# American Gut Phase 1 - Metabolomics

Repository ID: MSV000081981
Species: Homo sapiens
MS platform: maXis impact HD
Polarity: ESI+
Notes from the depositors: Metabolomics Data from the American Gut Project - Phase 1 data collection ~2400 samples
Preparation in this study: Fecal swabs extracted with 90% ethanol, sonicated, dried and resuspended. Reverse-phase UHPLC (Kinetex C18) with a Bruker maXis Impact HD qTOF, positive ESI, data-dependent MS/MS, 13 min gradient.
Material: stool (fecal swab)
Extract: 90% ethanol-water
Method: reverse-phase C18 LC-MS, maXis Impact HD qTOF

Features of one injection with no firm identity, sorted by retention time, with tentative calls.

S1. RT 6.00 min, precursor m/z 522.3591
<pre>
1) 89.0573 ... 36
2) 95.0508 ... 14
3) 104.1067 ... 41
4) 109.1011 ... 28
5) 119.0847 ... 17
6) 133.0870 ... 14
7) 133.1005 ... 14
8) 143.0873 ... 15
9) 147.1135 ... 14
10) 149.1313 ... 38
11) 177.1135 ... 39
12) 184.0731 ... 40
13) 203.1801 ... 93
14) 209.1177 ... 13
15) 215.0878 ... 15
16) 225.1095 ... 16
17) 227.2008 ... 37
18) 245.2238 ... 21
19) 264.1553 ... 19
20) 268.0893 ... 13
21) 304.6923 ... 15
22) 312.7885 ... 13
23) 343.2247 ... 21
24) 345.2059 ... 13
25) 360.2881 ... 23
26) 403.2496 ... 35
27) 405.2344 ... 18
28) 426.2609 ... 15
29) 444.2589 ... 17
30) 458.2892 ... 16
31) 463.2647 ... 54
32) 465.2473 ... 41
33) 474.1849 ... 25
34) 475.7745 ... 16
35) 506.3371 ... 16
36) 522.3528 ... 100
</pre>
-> By mass alone: 149.1313 C11H17+, 133.1005 C10H13+, 119.0847 C9H11+, 109.1011 C8H13+, 104.1067 C5H14NO+.

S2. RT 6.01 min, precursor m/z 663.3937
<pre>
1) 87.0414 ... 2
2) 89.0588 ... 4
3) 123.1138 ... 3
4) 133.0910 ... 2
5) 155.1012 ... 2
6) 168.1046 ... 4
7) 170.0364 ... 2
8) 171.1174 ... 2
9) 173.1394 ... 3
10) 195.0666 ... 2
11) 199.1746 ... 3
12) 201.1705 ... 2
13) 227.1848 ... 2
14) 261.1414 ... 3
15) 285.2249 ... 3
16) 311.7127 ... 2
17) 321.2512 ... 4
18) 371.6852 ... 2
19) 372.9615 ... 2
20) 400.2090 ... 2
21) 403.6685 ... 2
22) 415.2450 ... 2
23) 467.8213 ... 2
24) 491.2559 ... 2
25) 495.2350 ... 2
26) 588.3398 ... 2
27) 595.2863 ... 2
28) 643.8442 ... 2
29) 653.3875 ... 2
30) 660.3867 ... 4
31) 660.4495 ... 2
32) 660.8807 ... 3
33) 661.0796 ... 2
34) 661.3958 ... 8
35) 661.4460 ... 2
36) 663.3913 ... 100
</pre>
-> Ion formula probably C33H59O13+. This scan alone may not settle the call.

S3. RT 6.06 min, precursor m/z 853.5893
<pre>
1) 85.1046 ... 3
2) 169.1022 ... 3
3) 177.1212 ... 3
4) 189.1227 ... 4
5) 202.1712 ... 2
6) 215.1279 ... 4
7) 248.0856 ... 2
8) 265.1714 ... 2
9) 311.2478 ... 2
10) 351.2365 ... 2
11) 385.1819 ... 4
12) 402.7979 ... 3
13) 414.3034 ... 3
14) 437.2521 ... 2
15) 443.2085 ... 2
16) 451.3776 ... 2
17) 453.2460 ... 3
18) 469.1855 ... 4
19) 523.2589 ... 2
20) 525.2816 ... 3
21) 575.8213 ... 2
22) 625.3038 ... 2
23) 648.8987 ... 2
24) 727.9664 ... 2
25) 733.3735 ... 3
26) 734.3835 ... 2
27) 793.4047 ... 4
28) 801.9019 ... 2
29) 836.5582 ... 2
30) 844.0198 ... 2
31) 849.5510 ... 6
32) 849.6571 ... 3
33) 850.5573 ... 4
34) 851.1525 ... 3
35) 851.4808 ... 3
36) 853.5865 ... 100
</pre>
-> Ion formula probably C42H86NaO15+. This ion alone may not settle the call.

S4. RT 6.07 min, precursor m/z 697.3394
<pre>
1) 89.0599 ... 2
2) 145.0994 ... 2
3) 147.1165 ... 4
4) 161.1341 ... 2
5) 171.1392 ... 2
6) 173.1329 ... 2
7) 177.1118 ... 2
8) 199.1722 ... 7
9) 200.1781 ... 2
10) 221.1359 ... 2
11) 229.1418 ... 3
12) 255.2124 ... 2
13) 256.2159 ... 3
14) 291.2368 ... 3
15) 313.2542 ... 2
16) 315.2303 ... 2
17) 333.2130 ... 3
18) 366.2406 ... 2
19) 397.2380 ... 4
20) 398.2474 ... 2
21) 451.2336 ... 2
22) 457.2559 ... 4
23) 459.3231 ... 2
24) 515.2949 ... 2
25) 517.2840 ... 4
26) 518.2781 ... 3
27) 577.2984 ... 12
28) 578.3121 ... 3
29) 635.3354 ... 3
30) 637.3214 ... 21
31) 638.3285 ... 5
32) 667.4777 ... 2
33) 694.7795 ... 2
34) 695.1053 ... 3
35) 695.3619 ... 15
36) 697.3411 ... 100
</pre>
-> Ion formula probably C33H54NaO14+. This scan alone may not settle the call. (p = 0.76).
Peak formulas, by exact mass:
697.3411 = C33H54NaO14+ (precursor)
637.3214 = C33H49O12+ (loss of H5NaO2)
635.3354 = C32H52NaO11+ (loss of CH2O3)
517.2840 = C22H45O13+
515.2949 = C28H44NaO7+
457.2559 = C25H38NaO6+
451.2336 = C24H35O8+
315.2303 = C21H31O2+
229.1418 = C12H21O4+
177.1118 = C8H17O4+
173.1329 = C13H17+
147.1165 = C11H15+
89.0599 = C4H9O2+

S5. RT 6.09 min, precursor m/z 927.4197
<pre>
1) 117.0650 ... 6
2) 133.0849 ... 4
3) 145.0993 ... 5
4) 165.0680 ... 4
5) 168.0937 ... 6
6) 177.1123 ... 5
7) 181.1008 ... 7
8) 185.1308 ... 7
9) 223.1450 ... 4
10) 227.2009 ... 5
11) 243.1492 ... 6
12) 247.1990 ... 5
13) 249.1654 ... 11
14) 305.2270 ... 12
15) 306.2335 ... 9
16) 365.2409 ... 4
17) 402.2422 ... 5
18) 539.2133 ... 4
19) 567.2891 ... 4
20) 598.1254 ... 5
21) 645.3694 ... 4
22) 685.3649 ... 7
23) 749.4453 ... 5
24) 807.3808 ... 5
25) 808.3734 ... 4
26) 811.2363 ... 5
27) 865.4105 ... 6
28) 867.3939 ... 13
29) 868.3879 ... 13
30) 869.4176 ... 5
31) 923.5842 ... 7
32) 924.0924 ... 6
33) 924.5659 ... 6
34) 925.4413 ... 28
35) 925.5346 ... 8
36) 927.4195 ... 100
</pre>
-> Ion formula probably C43H68NaO20+. This scan alone may not settle the call.

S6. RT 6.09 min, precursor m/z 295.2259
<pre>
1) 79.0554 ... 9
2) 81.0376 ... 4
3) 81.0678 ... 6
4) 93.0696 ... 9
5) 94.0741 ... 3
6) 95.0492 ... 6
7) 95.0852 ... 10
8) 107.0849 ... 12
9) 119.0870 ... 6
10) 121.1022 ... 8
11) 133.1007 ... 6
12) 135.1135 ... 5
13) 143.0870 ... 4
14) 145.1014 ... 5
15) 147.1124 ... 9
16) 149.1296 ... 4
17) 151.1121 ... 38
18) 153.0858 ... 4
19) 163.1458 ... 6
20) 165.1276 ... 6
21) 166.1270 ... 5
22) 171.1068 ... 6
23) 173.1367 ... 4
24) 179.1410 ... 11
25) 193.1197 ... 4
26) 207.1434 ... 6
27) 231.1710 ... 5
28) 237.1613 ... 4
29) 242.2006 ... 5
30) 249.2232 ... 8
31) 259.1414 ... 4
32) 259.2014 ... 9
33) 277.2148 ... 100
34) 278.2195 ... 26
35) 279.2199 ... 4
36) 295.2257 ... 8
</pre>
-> Composition C18H31O3+; not identified further. (p = 1.00).
Peak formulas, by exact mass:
295.2257 = C18H31O3+ (precursor)
277.2148 = C18H29O2+ (loss of H2O)
165.1276 = C11H17O+
151.1121 = C10H15O+
145.1014 = C11H13+
133.1007 = C10H13+
107.0849 = C8H11+
95.0852 = C7H11+
95.0492 = C6H7O+
93.0696 = C7H9+

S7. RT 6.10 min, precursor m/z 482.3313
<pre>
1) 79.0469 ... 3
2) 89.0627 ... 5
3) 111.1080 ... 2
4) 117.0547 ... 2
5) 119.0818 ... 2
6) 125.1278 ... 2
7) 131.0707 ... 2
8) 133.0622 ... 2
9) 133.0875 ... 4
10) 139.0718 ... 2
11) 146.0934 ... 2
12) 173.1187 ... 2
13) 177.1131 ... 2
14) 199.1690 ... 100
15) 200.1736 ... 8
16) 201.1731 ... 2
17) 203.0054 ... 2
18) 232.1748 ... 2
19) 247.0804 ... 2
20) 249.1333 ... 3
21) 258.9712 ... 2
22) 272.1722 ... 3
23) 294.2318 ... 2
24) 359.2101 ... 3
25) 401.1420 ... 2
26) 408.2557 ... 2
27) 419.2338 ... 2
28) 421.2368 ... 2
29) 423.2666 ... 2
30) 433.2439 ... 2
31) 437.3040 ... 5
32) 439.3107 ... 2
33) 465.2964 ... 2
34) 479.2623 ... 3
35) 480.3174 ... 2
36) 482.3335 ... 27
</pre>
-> Ion formula probably C23H48NO9+. The call may need more than this one scan. (p = 0.50).
Peak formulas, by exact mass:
482.3335 = C23H48NO9+ (precursor)
199.1690 = C12H23O2+

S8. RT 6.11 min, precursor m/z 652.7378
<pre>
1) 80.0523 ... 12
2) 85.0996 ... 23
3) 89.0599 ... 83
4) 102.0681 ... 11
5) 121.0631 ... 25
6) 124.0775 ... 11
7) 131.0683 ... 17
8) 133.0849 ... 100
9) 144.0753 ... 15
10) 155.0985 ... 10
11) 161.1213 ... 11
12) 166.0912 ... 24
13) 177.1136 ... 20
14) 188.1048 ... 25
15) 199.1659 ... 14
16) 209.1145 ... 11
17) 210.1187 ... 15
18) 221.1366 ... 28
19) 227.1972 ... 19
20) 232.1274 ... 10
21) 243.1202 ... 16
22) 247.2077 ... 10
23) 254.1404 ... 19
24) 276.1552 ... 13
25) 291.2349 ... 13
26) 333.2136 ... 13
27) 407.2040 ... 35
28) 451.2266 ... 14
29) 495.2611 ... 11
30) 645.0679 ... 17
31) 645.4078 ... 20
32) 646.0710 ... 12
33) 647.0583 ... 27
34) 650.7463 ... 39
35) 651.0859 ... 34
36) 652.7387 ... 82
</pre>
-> By mass alone: 144.0753 C5H10N3O2+, 89.0599 C4H9O2+.

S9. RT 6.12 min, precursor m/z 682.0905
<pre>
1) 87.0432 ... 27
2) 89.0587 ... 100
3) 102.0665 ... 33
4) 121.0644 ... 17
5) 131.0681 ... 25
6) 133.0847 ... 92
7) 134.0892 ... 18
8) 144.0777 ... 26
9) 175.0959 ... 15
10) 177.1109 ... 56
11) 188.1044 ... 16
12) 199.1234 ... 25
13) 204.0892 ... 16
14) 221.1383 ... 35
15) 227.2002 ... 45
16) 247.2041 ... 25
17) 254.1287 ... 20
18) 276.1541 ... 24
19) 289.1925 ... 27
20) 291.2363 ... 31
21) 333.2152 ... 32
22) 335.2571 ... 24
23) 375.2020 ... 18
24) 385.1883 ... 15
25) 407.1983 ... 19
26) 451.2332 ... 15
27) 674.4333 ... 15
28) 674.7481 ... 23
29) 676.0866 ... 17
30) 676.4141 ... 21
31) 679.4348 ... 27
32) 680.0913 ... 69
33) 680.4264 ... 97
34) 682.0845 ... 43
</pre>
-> By mass alone: 89.0587 C4H9O2+, 87.0432 C4H7O2+.

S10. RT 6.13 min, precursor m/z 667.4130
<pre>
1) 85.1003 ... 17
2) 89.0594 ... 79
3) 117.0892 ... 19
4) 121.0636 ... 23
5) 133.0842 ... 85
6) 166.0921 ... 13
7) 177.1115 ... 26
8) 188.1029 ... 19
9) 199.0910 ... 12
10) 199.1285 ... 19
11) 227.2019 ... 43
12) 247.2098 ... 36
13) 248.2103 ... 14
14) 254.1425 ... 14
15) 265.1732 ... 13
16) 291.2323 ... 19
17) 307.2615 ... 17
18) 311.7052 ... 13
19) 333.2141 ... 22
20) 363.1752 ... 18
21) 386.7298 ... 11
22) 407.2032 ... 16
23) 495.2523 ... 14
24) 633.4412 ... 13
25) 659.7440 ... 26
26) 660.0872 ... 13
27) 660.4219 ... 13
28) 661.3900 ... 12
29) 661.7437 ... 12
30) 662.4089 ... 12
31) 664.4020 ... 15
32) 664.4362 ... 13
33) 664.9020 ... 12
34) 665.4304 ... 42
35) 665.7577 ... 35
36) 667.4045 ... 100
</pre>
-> By mass alone: 89.0594 C4H9O2+, 85.1003 C6H13+.

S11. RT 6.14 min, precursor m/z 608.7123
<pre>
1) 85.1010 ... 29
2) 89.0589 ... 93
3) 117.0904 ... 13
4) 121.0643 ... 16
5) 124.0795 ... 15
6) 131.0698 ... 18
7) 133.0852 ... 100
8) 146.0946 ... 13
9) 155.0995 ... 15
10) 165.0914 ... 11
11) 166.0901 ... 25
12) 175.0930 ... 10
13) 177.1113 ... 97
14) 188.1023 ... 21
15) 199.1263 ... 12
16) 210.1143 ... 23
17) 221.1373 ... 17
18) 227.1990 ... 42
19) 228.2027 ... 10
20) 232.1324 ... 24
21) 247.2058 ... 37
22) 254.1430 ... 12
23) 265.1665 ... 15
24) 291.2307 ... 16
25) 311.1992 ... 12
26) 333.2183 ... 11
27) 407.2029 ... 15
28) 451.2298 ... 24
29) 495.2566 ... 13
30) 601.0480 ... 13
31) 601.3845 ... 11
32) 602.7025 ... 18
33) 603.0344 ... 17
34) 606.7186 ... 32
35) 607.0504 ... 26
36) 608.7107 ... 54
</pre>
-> By mass alone: 165.0914 C10H13O2+, 89.0589 C4H9O2+, 85.1010 C6H13+.

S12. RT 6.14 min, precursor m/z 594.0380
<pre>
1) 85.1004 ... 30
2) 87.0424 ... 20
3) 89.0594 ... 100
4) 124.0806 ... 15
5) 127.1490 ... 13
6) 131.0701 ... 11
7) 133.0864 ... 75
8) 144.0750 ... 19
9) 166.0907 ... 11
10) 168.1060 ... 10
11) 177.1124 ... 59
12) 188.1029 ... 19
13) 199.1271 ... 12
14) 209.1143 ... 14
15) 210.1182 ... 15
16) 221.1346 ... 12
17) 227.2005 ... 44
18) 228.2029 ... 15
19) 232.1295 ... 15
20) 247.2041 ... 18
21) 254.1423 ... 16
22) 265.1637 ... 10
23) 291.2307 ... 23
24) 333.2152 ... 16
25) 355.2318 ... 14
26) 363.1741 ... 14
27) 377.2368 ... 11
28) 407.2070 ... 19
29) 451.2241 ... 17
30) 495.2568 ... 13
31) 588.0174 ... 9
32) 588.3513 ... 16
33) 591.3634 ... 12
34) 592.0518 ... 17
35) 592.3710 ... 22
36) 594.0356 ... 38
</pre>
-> By mass alone: 133.0864 C6H13O3+, 131.0701 C6H11O3+, 89.0594 C4H9O2+, 85.1004 C6H13+.

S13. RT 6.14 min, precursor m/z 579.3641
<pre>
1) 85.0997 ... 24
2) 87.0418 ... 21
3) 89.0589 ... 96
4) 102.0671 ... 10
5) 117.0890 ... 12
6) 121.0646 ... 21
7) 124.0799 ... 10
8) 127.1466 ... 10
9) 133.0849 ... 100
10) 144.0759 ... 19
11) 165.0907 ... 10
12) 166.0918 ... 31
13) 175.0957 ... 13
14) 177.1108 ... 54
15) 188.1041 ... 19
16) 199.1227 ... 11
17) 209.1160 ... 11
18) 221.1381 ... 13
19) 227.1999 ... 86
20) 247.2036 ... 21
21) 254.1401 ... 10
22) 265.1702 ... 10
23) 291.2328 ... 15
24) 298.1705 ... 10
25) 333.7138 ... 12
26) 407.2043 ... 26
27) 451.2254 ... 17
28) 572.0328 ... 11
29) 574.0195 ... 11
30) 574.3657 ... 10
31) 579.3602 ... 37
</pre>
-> By mass alone: 144.0759 C5H10N3O2+, 121.0646 C8H9O+, 89.0589 C4H9O2+.

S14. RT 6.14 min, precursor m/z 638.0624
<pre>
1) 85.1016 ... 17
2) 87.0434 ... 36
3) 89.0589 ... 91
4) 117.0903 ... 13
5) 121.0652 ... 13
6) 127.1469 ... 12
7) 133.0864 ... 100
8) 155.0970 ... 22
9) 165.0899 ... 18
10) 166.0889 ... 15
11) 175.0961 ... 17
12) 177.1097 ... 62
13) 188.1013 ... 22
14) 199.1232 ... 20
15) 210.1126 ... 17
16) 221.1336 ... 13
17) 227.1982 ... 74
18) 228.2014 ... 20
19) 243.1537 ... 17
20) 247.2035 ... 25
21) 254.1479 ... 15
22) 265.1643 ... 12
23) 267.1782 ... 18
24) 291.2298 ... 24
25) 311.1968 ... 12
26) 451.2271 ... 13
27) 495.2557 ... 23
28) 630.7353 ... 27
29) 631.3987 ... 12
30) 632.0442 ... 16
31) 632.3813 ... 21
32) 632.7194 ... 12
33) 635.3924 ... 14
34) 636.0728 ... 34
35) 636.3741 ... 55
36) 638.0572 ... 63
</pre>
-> By mass alone: 133.0864 C6H13O3+, 127.1469 C9H19+, 121.0652 C8H9O+, 89.0589 C4H9O2+, 87.0434 C4H7O2+, 85.1016 C6H13+.

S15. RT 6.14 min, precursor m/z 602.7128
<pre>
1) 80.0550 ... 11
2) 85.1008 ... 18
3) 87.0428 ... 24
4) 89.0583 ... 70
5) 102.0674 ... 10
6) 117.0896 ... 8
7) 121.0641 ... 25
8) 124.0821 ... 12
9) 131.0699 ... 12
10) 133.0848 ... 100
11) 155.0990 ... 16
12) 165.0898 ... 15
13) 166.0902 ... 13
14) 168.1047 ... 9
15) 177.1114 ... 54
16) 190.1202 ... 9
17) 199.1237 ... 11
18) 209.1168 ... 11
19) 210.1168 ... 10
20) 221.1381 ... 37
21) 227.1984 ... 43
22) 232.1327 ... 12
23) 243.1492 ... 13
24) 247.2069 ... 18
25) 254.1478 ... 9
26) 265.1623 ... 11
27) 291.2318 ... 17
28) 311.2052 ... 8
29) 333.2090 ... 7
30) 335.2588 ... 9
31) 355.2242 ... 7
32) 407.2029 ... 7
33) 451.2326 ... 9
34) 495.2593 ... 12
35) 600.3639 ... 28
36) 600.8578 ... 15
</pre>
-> By mass alone: 87.0428 C4H7O2+, 85.1008 C6H13+.

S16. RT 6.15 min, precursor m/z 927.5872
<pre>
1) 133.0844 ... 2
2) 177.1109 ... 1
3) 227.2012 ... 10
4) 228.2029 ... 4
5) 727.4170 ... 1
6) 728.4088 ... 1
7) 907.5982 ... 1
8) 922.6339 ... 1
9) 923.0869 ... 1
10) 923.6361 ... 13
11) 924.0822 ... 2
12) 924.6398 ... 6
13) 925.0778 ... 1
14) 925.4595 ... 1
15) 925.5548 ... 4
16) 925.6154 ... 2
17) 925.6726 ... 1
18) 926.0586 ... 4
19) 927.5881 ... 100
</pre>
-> Ion formula probably C44H88NaO18+. This scan alone may not settle the call.
